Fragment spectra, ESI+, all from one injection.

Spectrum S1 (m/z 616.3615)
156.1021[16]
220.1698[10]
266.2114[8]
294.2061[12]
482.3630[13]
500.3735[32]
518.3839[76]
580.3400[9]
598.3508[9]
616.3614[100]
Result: Neutral losses: H2O to 598.3508, 2 H2O to 580.3400, H3PO4 to 518.3839. Small ions: 156.1021 C8H14NO2+. Tentative formulas, best first: C33H55KNO7+ (score 0.29, explains 100%). Elutes at 10.0 min.

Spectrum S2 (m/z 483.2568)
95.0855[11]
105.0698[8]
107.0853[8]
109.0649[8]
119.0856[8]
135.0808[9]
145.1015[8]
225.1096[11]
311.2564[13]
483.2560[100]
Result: C23H40NaO9+; most likely C23H40O9 as [M+Na]+. No structure assigned. This scan alone may not settle the call. Elutes at 10.0 min.

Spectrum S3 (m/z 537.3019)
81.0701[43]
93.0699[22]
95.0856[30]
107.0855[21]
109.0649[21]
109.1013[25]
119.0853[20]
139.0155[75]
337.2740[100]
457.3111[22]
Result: Small ions: 109.1013 C8H13+, 95.0856 C7H11+, 81.0701 C6H9+. Elutes at 10.0 min.

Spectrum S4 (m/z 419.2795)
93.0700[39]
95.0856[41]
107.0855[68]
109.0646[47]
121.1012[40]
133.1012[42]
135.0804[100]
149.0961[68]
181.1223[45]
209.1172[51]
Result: Small ions: 149.0961 C10H13O+, 135.0804 C9H11O+, 107.0855 C8H11+. Tentative formulas, best first: C25H39O5+ (score 0.90, explains 95%). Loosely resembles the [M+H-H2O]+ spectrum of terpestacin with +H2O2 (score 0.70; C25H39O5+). Elutes at 10.0 min.

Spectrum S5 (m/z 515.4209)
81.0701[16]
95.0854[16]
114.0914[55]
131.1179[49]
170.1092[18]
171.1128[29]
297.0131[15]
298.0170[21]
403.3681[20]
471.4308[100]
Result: Neutral losses: CO2 to 471.4308. Main product ions: 471.4308 C31H55N2O+, 171.1128 C8H15N2O2+, 131.1179 C6H15N2O+, 114.0914 C6H12NO+. C32H55N2O3+; most likely C32H54N2O3 as [M+H]+. No structure assigned. Elutes at 10.1 min.

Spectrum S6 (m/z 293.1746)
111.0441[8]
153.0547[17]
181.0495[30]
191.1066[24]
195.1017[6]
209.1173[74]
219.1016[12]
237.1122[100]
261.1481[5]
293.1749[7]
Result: Neutral losses: C4H8 to 237.1122. Fragments: 237.1122 C13H17O4+, 209.1173 C12H17O3+, 181.0495 C9H9O4+. C17H25O4+; most likely C17H24O4 as [M+H]+. No structure assigned. Elutes at 10.1 min.

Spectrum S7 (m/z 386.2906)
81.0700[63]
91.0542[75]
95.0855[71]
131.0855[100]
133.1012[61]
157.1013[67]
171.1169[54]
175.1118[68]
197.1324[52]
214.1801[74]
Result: Tentative composition C21H40NO5+. Elutes at 10.1 min.

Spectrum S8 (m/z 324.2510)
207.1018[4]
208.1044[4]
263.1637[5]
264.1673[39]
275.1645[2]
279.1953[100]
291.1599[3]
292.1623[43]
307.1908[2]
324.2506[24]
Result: Tentative composition C17H35NNaO3+. This ion alone may not settle the call. Elutes at 10.1 min.

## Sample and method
Source given for the study: environmental samples
Mass spectrometer: Q Exactive
Sample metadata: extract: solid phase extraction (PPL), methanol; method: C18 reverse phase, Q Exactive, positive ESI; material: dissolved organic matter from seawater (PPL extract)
Title: Lab ETNP 2017 and 2018
Repository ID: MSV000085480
